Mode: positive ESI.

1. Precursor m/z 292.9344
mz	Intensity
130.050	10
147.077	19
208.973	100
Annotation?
Likely inorganic or metal-containing ion. (p = 0.80). RT 0.8 min.

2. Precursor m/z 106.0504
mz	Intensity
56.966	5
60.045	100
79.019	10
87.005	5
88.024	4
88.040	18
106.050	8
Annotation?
Likely SERINE, NC(CO)C(=O)O (C3H7NO3, [M+H]+). Likely class: Carboxylic acids and derivatives. (p = 0.74). RT 1.0 min.
Chance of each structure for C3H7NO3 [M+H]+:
  SERINE, NC(CO)C(=O)O: 74%
  Isoserine, NCC(O)C(=O)O: 5%
  something else: 21%
Peak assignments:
  60.045 C2H6NO+
  88.040 C3H6NO2+
  106.050 C3H8NO3+ precursor

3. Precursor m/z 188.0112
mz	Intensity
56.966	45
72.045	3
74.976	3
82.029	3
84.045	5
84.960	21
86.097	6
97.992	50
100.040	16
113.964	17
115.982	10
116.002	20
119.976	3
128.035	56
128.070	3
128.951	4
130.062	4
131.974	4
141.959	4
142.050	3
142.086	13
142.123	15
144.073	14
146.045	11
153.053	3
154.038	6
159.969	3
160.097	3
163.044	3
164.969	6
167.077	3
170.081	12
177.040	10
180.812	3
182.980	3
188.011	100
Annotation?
Likely calcium adduct ion: CaC4H8N2O4+. (p = 0.65). RT 1.5 min.

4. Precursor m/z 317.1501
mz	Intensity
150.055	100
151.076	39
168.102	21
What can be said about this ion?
Ion C17H21N2O4+, likely [M+H]+ of C17H20N2O4; structure open. (p = 0.82). RT 1.5 min.
Peak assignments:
  150.055 C8H8NO2+
  151.076 C9H11O2+
  168.102 C9H14NO2+

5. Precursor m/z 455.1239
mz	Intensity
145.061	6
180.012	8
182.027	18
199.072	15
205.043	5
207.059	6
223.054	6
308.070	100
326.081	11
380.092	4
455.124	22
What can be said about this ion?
Formula candidates: C18H23N4O8S+ (100% of fragment height). Top candidate: [M+H]+ of C18H22N4O8S. Under C18H23N4O8S+: main product ions: 380.092 C16H18N3O6S+, 326.081 C13H16N3O5S+, 308.070 C13H14N3O4S+, 207.059 C10H11N2OS+, 205.043 C10H9N2OS+, 199.072 C8H11N2O4+, 182.027 C8H8NO2S+, 180.012 C8H6NO2S+, 145.061 C5H9N2O3+. Neutral losses: C5H7NO3 to 326.081. RT 1.6 min.

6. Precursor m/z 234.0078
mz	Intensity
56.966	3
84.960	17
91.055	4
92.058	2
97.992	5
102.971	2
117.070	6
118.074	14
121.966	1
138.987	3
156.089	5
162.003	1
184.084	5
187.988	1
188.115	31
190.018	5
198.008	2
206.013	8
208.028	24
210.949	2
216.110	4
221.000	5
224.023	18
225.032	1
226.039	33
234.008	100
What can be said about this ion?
Neutral losses: CO to 206.013, CO2 to 190.018. RT 1.6 min.

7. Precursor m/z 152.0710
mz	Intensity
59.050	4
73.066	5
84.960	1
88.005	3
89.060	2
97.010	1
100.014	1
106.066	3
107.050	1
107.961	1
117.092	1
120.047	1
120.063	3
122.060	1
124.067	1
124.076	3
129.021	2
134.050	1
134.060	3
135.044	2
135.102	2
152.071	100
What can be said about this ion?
Ion formula probably C8H10NO2+. May be an in-source fragment. RT 2.0 min.

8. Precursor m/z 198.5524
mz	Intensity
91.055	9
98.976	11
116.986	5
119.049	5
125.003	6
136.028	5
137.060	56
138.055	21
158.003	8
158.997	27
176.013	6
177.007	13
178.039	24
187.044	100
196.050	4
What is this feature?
No confident match or formula. RT 2.9 min.

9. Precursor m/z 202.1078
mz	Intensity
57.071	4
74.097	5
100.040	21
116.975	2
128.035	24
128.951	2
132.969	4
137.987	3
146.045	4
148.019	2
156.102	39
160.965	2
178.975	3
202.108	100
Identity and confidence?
Ion C9H16NO4+, likely [M+H]+ of C9H15NO4; structure open. (p = 0.84). RT 3.0 min.
Peak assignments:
  57.071 C4H9+
  74.097 C4H12N+
  100.040 C4H6NO2+
  128.035 C5H6NO3+
  146.045 C5H8NO4+
  156.102 C8H14NO2+
  202.108 C9H16NO4+ precursor

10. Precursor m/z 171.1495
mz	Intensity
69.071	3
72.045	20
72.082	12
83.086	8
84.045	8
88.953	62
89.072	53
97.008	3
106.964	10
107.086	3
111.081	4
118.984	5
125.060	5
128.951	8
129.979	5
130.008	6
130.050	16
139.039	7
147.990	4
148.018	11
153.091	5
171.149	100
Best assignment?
Composition C9H19N2O+; not identified further. RT 3.4 min.

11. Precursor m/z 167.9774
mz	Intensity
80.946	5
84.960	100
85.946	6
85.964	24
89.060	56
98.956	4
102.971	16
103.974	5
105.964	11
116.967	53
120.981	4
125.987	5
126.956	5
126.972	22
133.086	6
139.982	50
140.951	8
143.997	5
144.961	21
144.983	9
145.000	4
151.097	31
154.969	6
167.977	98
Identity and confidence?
Likely inorganic or metal-containing ion. (p = 0.80). RT 3.8 min.

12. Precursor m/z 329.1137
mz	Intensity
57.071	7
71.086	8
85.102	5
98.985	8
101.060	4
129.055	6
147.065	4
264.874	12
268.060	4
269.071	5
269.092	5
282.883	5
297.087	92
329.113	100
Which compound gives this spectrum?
Formula candidates: C17H17N2O5+ (55% of fragment height). Neutral losses: CH4O to 297.087. Fragments with one fitting formula: 129.055 C6H9O3+. RT 4.1 min.

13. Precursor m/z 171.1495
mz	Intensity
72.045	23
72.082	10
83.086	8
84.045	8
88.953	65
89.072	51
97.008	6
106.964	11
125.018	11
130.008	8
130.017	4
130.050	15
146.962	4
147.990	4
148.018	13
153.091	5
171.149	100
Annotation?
Composition C9H19N2O+; not identified further. RT 4.4 min.

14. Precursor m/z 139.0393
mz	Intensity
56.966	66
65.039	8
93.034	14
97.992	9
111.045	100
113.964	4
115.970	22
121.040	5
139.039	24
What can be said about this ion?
Ion C7H7O3+, likely [M+H]+ of C7H6O3; structure open. A better scan would help confirm this. (p = 0.79). RT 4.4 min.
Chance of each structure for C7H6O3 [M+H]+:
  3,4-Dihydroxybenzaldehyde, O=Cc1ccc(O)c(O)c1: 35%
  2,5-Dihydroxybenzaldehyde, O=Cc1cc(O)ccc1O: 9%
  2,3-Dihydroxybenzaldehyde, O=Cc1cccc(O)c1O: 9%
  3,5-Dihydroxybenzaldehyde, O=Cc1cc(O)cc(O)c1: 4%
  something else: 43%
Peak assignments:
  65.039 C5H5+
  93.034 C6H5O+
  111.045 C6H7O2+
  139.039 C7H7O3+ precursor

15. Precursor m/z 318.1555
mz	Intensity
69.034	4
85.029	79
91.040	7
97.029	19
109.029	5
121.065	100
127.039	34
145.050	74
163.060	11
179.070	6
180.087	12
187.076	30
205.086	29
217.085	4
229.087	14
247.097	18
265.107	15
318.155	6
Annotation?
Tentatively Salidroside, OCC1OC(OCCc2ccc(O)cc2)C(O)C(O)C1O or a related isomer (C14H20O7, [M+NH4]+). Likely class: Organooxygen compounds. (p = 0.69). RT 4.5 min.
Chance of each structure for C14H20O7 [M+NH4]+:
  Salidroside, OCC1OC(OCCc2ccc(O)cc2)C(O)C(O)C1O: 69%
  OCCc1ccc(OC2OC(CO)C(O)C(O)C2O)cc1: 9%
  something else: 22%
Peak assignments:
  69.034 C4H5O+
  85.029 C4H5O2+
  91.040 C3H7O3+
  97.029 C5H5O2+
  109.029 C6H5O2+
  121.065 C8H9O+
  127.039 C6H7O3+
  145.050 C6H9O4+
  163.060 C6H11O5+
  180.087 C6H14NO5+
  187.076 C12H11O2+
  205.086 C12H13O3+
  229.087 C14H13O3+
  247.097 C14H15O4+
  265.107 C14H17O5+
  318.155 C14H24NO7+ precursor

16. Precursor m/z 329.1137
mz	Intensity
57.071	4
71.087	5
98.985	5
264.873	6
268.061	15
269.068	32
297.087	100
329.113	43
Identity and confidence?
Formula candidates: C17H17N2O5+ (55% of fragment height). Top candidate: [M+H]+ of C17H16N2O5. Under C17H17N2O5+: fragments: 297.087 C16H13N2O4+, 268.061 C15H10NO4+. Neutral losses: CH4O to 297.087. RT 5.0 min.

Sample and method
Organism: Piper methysticum
MS platform: Q Exactive
Strain: Honokane
Material: stem
Project: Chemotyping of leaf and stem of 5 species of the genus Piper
Keywords: piper
